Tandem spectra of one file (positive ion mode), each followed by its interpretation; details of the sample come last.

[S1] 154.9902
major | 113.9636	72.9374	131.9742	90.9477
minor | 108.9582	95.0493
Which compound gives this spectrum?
Reads as inorganic or metal-containing ion. (p = 0.80). Observed at 3.0 min.

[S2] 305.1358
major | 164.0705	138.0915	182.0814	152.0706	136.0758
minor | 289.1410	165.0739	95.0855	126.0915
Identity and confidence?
Best ion formula, uncertain: C15H22NaO5+. Another ion of the same compound would help confirm this. Some main peaks are unassigned, so the spectrum may be mixed. Observed at 3.0 min.

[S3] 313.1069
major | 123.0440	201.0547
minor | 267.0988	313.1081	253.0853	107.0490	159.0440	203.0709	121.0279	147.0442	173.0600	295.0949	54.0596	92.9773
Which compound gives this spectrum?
Composition C18H17O5+; not identified further. A better scan would help confirm this. (p = 0.97). Observed at 3.0 min.
Peak assignments: 107.0490: C7H7O+; 121.0279: C7H5O2+; 123.0440: C7H7O2+; 147.0442: C9H7O2+; 159.0440: C10H7O2+; 173.0600: C11H9O2+; 201.0547: C12H9O3+; 203.0709: C12H11O3+; 253.0853: C16H13O3+; 313.1081: C18H17O5+ precursor

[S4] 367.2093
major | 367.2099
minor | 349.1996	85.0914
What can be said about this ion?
Best ion formula, uncertain: C18H32NaO6+. A better scan would help confirm this. Observed at 3.0 min.

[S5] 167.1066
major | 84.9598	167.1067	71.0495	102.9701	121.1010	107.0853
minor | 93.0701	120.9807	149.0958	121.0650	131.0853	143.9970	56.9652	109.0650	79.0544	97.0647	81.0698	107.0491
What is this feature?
Composition C10H15O2+; not identified further. Some main peaks are unassigned, so the spectrum may be mixed. Observed at 3.0 min.

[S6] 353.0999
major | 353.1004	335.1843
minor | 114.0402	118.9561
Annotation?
Best ion formula, uncertain: C18H18NaO6+. Another ion of the same compound would help confirm this. Observed at 3.0 min.

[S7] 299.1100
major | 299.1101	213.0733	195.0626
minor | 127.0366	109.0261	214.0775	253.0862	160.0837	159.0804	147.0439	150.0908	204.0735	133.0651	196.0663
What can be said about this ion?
Likely 3R-[3R-(3R-Hydroxybutyryloxy)-butyryloxy)buteric acid, CC(O)CC(=O)OC(C)CC(=O)OC(C)CC(=O)O (C12H20O7, [M+Na]+). (p = 0.70). Observed at 3.1 min.
Peak assignments: 109.0261: C4H6NaO2+; 127.0366: C4H8NaO3+; 195.0626: C8H12NaO4+; 213.0733: C8H14NaO5+; 299.1101: C12H20NaO7+ precursor
Candidates for C12H20O7 [M+Na]+, with the chance of each: 0.70 3R-[3R-(3R-Hydroxybutyryloxy)-butyryloxy)buteric acid, CC(O)CC(=O)OC(C)CC(=O)OC(C)CC(=O)O; 0.30 not listed

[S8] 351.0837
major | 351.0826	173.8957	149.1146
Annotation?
Best ion formula, uncertain: C18H16NaO6+. A better scan would help confirm this. Observed at 3.1 min.

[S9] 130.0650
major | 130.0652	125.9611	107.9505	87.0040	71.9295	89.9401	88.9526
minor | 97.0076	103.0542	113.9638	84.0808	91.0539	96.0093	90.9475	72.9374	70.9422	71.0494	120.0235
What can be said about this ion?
Best ion formula, uncertain: C9H8N+. Observed at 3.1 min.

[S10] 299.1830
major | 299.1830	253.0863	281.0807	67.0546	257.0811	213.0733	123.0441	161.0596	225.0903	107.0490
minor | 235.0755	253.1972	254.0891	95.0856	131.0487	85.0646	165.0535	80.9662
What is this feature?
Fragments with one fitting formula: 95.0856 C7H11+, 85.0646 C5H9O+, 67.0546 C5H7+. Observed at 3.2 min.

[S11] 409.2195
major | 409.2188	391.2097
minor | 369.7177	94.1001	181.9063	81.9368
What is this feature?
Best ion formula, uncertain: C20H34NaO7+. Observed at 3.2 min.

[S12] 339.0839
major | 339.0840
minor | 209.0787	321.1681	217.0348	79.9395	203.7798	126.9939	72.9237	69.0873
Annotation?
Best ion formula, uncertain: C17H16NaO6+. A better scan would help confirm this. Observed at 3.2 min.

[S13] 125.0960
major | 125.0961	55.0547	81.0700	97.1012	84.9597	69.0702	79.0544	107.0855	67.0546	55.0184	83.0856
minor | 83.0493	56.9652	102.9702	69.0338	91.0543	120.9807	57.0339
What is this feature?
C8H13O+; most likely C8H12O as [M+H]+. No structure assigned. (p = 0.79). Observed at 3.2 min.
Peak assignments: 55.0184: C3H3O+; 55.0547: C4H7+; 67.0546: C5H7+; 69.0338: C4H5O+; 69.0702: C5H9+; 79.0544: C6H7+; 81.0700: C6H9+; 83.0493: C5H7O+; 83.0856: C6H11+; 91.0543: C7H7+; 97.1012: C7H13+; 107.0855: C8H11+; 125.0961: C8H13O+ precursor

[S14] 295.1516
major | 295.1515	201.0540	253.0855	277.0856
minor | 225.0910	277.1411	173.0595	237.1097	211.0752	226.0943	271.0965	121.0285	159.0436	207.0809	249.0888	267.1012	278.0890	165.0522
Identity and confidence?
Best ion formula, uncertain: C14H24NaO5+. Another ion of the same compound would help confirm this. Observed at 3.2 min.

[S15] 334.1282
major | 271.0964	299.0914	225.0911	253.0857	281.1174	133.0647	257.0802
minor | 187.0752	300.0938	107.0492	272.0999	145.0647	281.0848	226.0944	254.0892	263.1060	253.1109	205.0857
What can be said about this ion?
C17H20NO6+; most likely C17H16O6 as [M+NH4]+. No structure assigned. (p = 0.74). Observed at 3.2 min.
Peak assignments: 107.0492: C7H7O+; 133.0647: C9H9O+; 145.0647: C10H9O+; 187.0752: C12H11O2+; 225.0911: C15H13O2+; 253.0857: C16H13O3+; 257.0802: C15H13O4+; 271.0964: C16H15O4+; 299.0914: C17H15O5+

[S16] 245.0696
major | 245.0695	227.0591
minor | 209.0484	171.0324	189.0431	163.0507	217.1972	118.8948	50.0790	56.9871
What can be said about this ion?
Reads as metal adduct ion. (p = 0.92). Observed at 3.2 min.

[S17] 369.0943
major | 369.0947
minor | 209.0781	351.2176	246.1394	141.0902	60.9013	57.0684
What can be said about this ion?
Best ion formula, uncertain: C18H18NaO7+. A better scan would help confirm this. Observed at 3.3 min.

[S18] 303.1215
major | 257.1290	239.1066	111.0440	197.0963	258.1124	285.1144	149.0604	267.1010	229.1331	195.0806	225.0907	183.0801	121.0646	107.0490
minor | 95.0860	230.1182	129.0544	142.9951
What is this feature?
Precursor loses 2 H2O to 267.1010, CH2O2 + H2O to 239.1066. Fragments with one fitting formula: 129.0544 C6H9O3+, 121.0646 C8H9O+, 111.0440 C6H7O2+, 107.0490 C7H7O+. Observed at 3.3 min.

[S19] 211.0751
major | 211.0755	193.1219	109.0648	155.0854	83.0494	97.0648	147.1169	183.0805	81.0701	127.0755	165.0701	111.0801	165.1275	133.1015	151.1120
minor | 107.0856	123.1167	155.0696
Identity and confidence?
Best ion formula, uncertain: C14H11O2+. Observed at 3.4 min.

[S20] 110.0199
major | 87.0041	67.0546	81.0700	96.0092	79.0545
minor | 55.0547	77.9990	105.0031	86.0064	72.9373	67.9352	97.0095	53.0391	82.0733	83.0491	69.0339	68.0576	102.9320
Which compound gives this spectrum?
Likely magnesium adduct ion: MgC2H4N3O+. A better scan would help confirm this. (p = 0.90). Observed at 3.4 min.

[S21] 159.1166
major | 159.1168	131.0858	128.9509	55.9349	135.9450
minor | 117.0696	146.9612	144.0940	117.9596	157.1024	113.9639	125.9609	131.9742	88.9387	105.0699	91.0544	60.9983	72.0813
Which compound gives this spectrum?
Composition C12H15+; not identified further. May be an in-source fragment. Observed at 3.4 min.

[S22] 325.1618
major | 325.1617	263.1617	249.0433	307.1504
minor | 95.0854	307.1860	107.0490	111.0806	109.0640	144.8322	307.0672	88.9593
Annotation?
Best ion formula, uncertain: C15H26NaO6+. Observed at 3.4 min.

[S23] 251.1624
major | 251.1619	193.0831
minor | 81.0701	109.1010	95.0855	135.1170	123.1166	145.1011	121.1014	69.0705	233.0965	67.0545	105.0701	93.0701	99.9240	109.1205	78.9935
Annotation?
Best ion formula, uncertain: C13H24NaO3+. A better scan would help confirm this. (p = 0.81). Observed at 3.5 min.
Peak assignments: 67.0545: C5H7+; 69.0705: C5H9+; 81.0701: C6H9+; 93.0701: C7H9+; 95.0855: C7H11+; 105.0701: C8H9+; 109.1010: C8H13+; 121.1014: C9H13+; 123.1166: C9H15+; 135.1170: C10H15+; 145.1011: C11H13+; 193.0831: C9H14NaO3+; 251.1619: C13H24NaO3+ precursor
Candidates for C13H24O3 [M+Na]+, with the chance of each: 0.23 menthyl lactate, CC1CCC(C(C)C)C(OC(=O)C(C)O)C1; 0.05 CC1CCC(C(C)C)C2(C1)OCC(CO)O2; 0.03 3-[(2E)-3,7-dimethylocta-2,6-dienoxy]propane-1,2-diol, CC(C)=CCCC(C)=CCOCC(O)CO; 0.69 not listed

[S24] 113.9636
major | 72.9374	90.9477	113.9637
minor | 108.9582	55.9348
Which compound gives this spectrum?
Likely iron adduct ion: FeC2H4NO+. (p = 0.97). Observed at 3.5 min.

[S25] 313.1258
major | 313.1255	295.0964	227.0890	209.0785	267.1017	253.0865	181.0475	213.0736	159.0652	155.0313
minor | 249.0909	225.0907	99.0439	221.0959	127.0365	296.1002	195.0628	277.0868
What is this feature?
Fragments with one fitting formula: 159.0652 C7H11O4+, 99.0439 C5H7O2+. Observed at 3.5 min.

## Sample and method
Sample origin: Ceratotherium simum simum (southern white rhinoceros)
Mass spectrometer: Q Exactive
Run details: sex: male; method: C18 reverse phase, positive ESI, Q Exactive; material: feces; health: healthy; extract: methanol-water (1:1)
Study: SD Zoo - Rhino fecal samples 2019
